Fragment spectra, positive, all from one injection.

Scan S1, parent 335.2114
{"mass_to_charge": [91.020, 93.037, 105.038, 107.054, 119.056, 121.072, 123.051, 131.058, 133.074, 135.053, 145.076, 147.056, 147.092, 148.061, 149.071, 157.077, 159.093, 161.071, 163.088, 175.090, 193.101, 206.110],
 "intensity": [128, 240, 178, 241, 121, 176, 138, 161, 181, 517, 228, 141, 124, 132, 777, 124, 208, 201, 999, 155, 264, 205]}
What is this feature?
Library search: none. Formula: undetermined. Small ions: 157.077 C10H9N2+, 147.092 C9H11N2+, 145.076 C9H9N2+. tR 4.3 min.

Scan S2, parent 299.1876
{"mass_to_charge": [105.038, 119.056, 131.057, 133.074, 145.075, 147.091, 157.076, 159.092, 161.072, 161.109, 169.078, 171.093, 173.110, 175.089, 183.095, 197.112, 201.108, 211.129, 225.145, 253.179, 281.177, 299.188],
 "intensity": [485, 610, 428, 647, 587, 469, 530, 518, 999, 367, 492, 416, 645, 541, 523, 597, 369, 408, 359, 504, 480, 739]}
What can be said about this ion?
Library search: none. Formula: undetermined. Precursor loses H2O to 281.177. Small ions: 159.092 C10H11N2+, 157.076 C10H9N2+. Commonly read as 159.092 (tryptophan immonium), though other structures fit. tR 4.8 min.

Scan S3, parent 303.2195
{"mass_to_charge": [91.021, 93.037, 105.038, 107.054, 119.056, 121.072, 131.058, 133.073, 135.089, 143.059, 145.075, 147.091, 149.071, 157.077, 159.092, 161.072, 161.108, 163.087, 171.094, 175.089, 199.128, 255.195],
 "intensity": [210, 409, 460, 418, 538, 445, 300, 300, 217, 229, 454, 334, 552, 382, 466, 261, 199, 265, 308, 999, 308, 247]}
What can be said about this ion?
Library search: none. Formula: undetermined. Small ions: 159.092 C10H11N2+. Commonly read as 159.092 (tryptophan immonium), though other structures fit. tR 4.5 min.

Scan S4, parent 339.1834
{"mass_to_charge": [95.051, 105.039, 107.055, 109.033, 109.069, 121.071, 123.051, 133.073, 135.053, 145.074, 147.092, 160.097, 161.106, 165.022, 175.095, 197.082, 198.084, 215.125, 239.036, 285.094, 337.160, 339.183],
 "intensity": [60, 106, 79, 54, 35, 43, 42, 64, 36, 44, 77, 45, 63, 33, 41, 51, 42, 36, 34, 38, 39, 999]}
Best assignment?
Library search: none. Formula: undetermined. Small ions: 147.092 C9H11N2+. tR 3.8 min.

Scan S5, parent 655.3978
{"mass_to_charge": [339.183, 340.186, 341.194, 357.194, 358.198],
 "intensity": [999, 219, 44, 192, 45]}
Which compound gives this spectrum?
The ion is C40H56NaO6+. tR 4.8 min.

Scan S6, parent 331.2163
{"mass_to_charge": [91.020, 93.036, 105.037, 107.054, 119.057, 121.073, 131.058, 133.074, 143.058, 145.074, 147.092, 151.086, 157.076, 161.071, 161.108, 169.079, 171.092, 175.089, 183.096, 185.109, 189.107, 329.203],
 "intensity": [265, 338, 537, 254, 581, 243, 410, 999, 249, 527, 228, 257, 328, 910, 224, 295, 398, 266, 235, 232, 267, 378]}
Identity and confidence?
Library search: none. Formula: undetermined. Small ions: 171.092 C11H11N2+, 161.108 C10H13N2+, 157.076 C10H9N2+, 147.092 C9H11N2+. tR 4.5 min.

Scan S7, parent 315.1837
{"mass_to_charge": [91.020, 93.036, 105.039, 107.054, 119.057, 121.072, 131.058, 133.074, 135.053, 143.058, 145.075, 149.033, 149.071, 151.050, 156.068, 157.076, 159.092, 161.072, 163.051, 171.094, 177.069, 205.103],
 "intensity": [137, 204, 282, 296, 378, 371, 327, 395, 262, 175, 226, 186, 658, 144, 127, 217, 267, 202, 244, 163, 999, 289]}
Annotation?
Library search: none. Formula: undetermined. Small ions: 159.092 C10H11N2+, 157.076 C10H9N2+. Commonly read as 159.092 (tryptophan immonium), though other structures fit. tR 4.1 min.

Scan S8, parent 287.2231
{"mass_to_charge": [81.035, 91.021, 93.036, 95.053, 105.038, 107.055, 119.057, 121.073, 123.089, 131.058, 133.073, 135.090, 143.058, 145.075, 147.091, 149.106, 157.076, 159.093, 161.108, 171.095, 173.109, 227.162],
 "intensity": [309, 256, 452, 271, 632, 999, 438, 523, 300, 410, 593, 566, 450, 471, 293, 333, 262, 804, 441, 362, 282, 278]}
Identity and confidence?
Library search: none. Formula: undetermined. Small ions: 157.076 C10H9N2+, 145.075 C9H9N2+. tR 3.9 min.

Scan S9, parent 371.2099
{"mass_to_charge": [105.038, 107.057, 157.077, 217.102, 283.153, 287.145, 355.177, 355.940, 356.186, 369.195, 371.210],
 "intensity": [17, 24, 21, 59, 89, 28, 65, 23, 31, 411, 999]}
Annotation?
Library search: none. Ranked ion formulas (unconfirmed): C18H32N2O4P+, score 0.60. If right, neutral C18H31N2O4P, [M+H]+. Under C18H32N2O4P+: assigned ions: 355.177 C17H28N2O4P+, 157.077 C10H9N2+. tR 4.2 min.

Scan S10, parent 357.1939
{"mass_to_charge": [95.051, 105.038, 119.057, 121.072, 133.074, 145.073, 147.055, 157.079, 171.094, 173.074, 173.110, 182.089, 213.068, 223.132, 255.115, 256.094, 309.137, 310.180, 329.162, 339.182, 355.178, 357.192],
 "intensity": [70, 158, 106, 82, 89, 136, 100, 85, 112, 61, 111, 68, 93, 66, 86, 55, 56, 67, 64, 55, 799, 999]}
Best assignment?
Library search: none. Ranked ion formulas (unconfirmed): C17H30N2O4P+, score 0.56. If right, neutral C17H29N2O4P, [M+H]+. Under C17H30N2O4P+: peaks explained: 329.162 C15H26N2O4P+, 309.137 C15H22N2O3P+, 255.115 C13H20O3P+, 213.068 C10H14O3P+, 147.055 C8H7N2O+. tR 4.3 min.

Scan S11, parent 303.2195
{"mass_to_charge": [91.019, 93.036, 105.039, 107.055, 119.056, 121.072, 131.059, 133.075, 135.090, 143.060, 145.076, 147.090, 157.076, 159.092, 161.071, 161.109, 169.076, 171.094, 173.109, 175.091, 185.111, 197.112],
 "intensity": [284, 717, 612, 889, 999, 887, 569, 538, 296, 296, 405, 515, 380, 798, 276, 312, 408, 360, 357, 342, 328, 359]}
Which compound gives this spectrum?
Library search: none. Formula: undetermined. Small ions: 159.092 C10H11N2+, 157.076 C10H9N2+, 145.076 C9H9N2+, 143.060 C9H7N2+. Commonly read as 159.092 (tryptophan immonium), though other structures fit. tR 3.9 min.

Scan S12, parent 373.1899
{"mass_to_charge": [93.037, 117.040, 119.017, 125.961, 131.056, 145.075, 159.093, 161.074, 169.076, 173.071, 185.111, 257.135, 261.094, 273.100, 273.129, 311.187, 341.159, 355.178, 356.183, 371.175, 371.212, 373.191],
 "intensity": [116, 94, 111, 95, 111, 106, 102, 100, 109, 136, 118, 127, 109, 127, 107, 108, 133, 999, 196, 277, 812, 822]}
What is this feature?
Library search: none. Formula: undetermined. Precursor loses H2O to 355.178. tR 4.3 min.

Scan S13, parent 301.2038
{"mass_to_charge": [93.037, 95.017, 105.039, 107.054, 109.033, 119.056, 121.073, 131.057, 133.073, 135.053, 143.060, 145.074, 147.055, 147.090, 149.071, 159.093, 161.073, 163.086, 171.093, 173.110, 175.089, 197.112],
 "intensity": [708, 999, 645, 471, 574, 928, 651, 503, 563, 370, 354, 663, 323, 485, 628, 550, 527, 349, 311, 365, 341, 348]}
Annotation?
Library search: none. Formula: undetermined. tR 3.7 min.

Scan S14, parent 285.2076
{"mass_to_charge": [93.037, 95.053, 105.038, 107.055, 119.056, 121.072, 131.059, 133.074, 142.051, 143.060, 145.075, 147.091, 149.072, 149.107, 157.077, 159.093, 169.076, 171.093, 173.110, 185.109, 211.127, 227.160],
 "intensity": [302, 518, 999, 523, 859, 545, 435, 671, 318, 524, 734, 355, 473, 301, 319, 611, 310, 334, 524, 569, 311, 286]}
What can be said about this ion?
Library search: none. Formula: undetermined. Small ions: 169.076 C11H9N2+, 147.091 C9H11N2+, 145.075 C9H9N2+, 143.060 C9H7N2+. tR 4.6 min.

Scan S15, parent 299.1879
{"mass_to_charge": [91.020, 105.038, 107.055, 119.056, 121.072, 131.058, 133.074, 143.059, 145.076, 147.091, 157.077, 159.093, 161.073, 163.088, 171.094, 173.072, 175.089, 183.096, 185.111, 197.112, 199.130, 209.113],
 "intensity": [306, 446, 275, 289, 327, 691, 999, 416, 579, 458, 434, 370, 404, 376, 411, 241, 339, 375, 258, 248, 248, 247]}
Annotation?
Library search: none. Formula: undetermined. Small ions: 157.077 C10H9N2+, 145.076 C9H9N2+. tR 4.3 min.

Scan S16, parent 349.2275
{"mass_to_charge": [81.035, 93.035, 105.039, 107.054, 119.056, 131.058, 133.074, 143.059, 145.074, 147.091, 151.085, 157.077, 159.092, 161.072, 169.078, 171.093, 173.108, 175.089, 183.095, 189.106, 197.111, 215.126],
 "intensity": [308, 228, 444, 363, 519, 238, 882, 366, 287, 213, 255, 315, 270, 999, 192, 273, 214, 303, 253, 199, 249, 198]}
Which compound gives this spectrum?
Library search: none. Formula: undetermined. Small ions: 159.092 C10H11N2+, 157.077 C10H9N2+. Commonly read as 159.092 (tryptophan immonium), though other structures fit. tR 4.5 min.

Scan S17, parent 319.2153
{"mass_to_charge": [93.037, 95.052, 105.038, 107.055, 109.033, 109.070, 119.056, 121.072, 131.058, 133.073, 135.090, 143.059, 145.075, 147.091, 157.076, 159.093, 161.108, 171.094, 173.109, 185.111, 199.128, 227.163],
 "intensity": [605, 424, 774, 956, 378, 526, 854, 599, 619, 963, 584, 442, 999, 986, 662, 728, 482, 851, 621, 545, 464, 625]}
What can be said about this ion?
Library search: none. Formula: undetermined. Small ions: 157.076 C10H9N2+. tR 4.6 min.

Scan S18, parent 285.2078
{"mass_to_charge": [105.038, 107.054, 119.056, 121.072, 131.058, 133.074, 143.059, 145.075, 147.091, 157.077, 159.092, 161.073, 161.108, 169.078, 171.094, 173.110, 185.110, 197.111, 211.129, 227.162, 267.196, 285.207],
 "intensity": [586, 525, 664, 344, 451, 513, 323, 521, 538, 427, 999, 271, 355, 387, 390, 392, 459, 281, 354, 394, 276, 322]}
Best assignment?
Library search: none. Formula: undetermined. Precursor loses H2O to 267.196. Small ions: 159.092 C10H11N2+, 147.091 C9H11N2+. Commonly read as 159.092 (tryptophan immonium), though other structures fit. tR 4.1 min.

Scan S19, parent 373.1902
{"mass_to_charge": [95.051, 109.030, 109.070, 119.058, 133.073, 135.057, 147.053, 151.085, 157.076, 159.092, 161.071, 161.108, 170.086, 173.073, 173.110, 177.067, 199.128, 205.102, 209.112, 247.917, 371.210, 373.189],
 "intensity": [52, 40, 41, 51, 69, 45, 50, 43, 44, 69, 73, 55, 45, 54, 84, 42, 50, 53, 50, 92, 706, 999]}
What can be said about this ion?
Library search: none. Formula: undetermined. Small ions: 161.108 C10H13N2+, 159.092 C10H11N2+, 157.076 C10H9N2+. tR 4.7 min.

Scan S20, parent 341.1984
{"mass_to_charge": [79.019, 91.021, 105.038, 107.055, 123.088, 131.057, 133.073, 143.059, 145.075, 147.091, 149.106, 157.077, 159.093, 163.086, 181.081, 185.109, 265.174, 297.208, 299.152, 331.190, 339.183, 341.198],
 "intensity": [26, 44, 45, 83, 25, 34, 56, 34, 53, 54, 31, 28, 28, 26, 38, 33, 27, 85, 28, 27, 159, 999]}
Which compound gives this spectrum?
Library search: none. Formula: undetermined. Precursor loses CO2 to 297.208. tR 4.7 min.

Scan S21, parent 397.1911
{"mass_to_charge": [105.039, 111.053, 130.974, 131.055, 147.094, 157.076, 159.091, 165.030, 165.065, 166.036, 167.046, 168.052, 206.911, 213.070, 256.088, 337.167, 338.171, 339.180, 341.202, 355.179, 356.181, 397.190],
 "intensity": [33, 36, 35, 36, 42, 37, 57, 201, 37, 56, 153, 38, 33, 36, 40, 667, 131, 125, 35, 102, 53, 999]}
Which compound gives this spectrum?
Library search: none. Formula: undetermined. Precursor loses C2H2O to 355.179. Small ions: 157.076 C10H9N2+. tR 4.3 min.

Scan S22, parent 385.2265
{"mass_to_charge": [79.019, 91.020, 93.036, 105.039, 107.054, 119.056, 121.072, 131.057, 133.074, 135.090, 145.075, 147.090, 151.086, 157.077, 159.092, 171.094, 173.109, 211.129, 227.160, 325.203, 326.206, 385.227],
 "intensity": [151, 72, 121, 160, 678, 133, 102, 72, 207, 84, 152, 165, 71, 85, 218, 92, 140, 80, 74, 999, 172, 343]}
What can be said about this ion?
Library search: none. Formula: undetermined. Small ions: 145.075 C9H9N2+. tR 4.8 min.

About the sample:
Species: Sarcophyton glaucum
Instrument: maXis
Study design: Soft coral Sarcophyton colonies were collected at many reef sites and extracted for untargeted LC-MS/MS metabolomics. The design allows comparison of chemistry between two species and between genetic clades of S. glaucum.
Sample metadata: latitude and longitude as deposited: 7.31 N, 134.23 E; method: C18 reverse phase, ESI positive, maXis; genotype: clade D; extract: dichloromethane-methanol (1:1); material: soft coral tissue, dried
Data set: Sarcophyton coral samples from Palau
MassIVE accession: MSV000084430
